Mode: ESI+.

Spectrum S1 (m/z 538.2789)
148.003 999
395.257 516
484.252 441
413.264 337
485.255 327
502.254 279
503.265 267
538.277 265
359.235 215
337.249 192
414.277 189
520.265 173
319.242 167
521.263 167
Likely Taurocholic acid, CC(CCC(=O)NCCS(=O)(=O)O)C1CCC2C3C(O)CC4CC(O)CCC4(C)C3CC(O)C12C or a close isomer (C26H45NO7S, [M+Na]+). Likely class: Steroids and steroid derivatives. Confidence 0.76. RT 6.1 min.
Peaks:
  538.277: C26H45NNaO7S+ (precursor)
  413.264: C24H38NaO4+
  337.249: C22H34NaO+
Ranked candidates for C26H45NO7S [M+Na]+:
  CC(CCC(=O)NCCS(=O)(=O)O)C1CCC2C3(O)CCC4CC(O)CCC4(C)C3CC(O)C12C, p=7%
  CC(CCC(=O)NCCS(=O)(=O)O)C1CCC2C3CC(O)C4CC(O)CCC4(C)C3CC(O)C12C, p=5%
  Taurocholic acid, CC(CCC(=O)NCCS(=O)(=O)O)C1CCC2C3C(O)CC4CC(O)CCC4(C)C3CC(O)C12C, p=4%
  CC(CCC(=O)NCCS(=O)(=O)O)C1CCC2C3C(O)CC4CC(O)CCC4(C)C3(O)CCC12C, p=4%
  not listed, p=80%

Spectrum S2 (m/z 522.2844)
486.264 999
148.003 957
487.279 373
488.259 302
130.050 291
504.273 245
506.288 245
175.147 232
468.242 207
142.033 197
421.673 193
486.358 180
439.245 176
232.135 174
Ion C26H45NNaO6S+, likely [M+Na]+ of C26H45NO6S; structure open. Likely class: Steroids and steroid derivatives. Confidence 0.70. RT 6.8 min.
Peaks:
  504.273: C26H43NNaO5S+ (loss of H2O)
  232.135: C11H22NO2S+
  175.147: C13H19+
  142.033: C2H8NO6+
  130.050: C5H8NO3+

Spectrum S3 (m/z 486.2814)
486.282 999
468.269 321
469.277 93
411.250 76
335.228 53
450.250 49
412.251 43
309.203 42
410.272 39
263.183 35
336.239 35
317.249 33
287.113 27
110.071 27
Tentative composition C26H41NNaO6+. This scan alone may not settle the call. Confidence 0.77. RT 6.3 min.
Peaks:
  486.282: C26H41NNaO6+ (precursor)
  469.277: C26H40NNaO5+•
  468.269: C26H39NNaO5+ (loss of H2O)
  411.250: C24H36NaO4+ (loss of C2H5NO2)
  336.239: C16H34NO6+
  317.249: C21H33O2+

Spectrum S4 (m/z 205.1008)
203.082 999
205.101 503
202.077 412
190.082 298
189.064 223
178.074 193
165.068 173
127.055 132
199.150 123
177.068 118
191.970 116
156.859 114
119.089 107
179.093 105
Tentative composition C16H13+. Some main peaks are unassigned, so the spectrum may be mixed. RT 6.0 min.

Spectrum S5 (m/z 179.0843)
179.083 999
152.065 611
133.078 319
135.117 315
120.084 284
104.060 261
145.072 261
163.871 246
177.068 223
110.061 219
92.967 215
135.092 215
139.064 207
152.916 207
Tentative composition C14H11+. This spectrum alone may not be enough to confirm it. RT 6.1 min.

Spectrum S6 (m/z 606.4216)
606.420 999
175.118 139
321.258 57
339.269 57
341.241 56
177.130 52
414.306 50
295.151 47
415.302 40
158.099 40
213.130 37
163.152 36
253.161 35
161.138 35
Fragments with one fitting formula: 161.138 C6H17N4O+. RT 6.3 min.

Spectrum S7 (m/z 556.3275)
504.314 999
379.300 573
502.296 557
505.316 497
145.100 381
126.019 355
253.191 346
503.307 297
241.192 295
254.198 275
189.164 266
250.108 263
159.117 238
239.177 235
Tentative composition C29H50NO7S+. Likely class: Steroids and steroid derivatives. Confidence 0.62. RT 6.8 min.
Peaks:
  503.307: C29H45NO4S+•
  502.296: C29H44NO4S+ (loss of 3 H2O)
  250.108: C13H16NO4+
  239.177: C18H23+
  189.164: C14H21+
  159.117: C12H15+
  145.100: C11H13+
  126.019: C5H4NO3+

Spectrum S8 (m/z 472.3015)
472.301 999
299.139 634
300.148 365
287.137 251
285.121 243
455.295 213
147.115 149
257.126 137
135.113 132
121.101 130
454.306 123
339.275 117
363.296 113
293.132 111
Fragments with one fitting formula: 121.101 C9H13+. RT 6.7 min.

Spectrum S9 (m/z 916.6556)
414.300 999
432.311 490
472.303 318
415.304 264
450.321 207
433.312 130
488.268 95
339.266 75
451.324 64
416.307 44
Tentative composition C52H90N3O10+. This ion alone may not settle the call. Confidence 0.84. RT 7.3 min.
Peaks:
  488.268: C33H34N3O+
  450.321: C26H44NO5+
  432.311: C26H42NO4+
  414.300: C26H40NO3+
  339.266: C24H35O+

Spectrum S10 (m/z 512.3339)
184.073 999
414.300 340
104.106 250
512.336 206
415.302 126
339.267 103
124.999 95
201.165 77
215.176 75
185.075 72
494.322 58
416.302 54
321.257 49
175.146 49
Tentative composition C24H51NO8P+. Likely class: Glycerophospholipids. Confidence 0.55. RT 7.4 min.
Peaks:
  512.336: C24H51NO8P+ (precursor)
  494.322: C24H49NO7P+ (loss of H2O)
  414.300: C19H45NO6P+ (loss of C5H6O2)
  339.267: C17H40O4P+
  321.257: C17H38O3P+
  201.165: C15H21+
  184.073: C5H15NO4P+
  124.999: C2H6O4P+
  104.106: C5H14NO+

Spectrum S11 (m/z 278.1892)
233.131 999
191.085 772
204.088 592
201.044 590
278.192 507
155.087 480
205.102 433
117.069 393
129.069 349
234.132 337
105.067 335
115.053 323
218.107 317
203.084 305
Mass differences fit C2H7N to 233.131. Fragments with one fitting formula: 129.069 C10H9+. RT 6.7 min.

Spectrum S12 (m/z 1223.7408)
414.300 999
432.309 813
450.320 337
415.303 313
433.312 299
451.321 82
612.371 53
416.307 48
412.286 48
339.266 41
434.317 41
Ion C64H107N2O20+, likely [2M+H]+ of C32H53NO10; structure open. This ion alone may not settle the call. Confidence 0.73. RT 6.5 min.
Peaks:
  450.320: C26H44NO5+
  432.309: C26H42NO4+
  414.300: C26H40NO3+
  412.286: C26H38NO3+
  339.266: C24H35O+

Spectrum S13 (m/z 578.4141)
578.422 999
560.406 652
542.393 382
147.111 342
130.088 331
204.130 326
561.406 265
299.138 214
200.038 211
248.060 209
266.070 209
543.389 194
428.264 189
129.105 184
Mass differences fit 2 H2O to 542.393. RT 6.3 min.

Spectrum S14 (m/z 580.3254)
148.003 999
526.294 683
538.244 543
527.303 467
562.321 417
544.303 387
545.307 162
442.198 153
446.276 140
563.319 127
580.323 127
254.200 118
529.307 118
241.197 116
Ion C29H51NNaO7S+, likely [M+Na]+ of C29H51NO7S; structure open. Likely class: Steroids and steroid derivatives. Confidence 0.72. RT 6.9 min.
Peaks:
  580.323: C29H51NNaO7S+ (precursor)
  241.197: C15H29S+
Ranked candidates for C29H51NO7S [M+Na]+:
  CC(CCCC(C)C1CCC2C3C(O)CC4CC(O)CCC4(C)C3CC(O)C12C)C(=O)NCCS(=O)(=O)O, p=20%
  CC(CCCC(C)C1CCC2C3C(O)CC4CC(O)CC(O)C4(C)C3CCC12C)C(=O)NCCS(=O)(=O)O, p=4%
  not listed, p=76%

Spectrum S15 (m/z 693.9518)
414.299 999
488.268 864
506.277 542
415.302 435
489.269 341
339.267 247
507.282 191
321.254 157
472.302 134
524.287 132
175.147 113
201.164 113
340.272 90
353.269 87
Unassigned. RT 7.3 min.

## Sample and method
Listed for the study as a whole: Homo sapiens, Rattus norvegicus
Mass spectrometer: maXis
Preparation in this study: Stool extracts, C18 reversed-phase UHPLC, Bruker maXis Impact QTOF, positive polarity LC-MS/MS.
Material: stool
Method: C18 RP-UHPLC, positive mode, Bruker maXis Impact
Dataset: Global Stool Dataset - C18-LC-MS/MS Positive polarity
Keywords: Stool
